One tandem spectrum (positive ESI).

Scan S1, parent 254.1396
222.111	28	C12H16NO3+ (loss of CH4O)
204.102	50	C12H14NO2+ (loss of CH6O2)
194.116	47	C11H16NO2+ (loss of C2H4O2)
194.089	14
176.108	100	C11H14NO+ (loss of C2H6O3)
176.072	44	C10H10NO2+ (loss of C3H10O2)
148.077	96	C9H10NO+
132.079	20
124.040	19	C6H6NO2+
120.078	14
108.083	45
106.067	18	C7H8N+
87.044	16	C4H7O2+
80.051	32	C5H6N+
Annotation: Tentative composition C13H20NO4+. Retention time: 155 s.

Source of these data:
MS platform: Maxis II HD Bruker q-TOF
Study design: A spectral library of natural product standards from the NIH NGC collection, analysed by untargeted LC-MS/MS in positive ionization mode. Each run is a pooled well of pure compounds from a 96-well plate, so there are no experimental groups to compare.
Material: 2-(4-hydroxyphenyl)acetic acid
Run type: standard
Study: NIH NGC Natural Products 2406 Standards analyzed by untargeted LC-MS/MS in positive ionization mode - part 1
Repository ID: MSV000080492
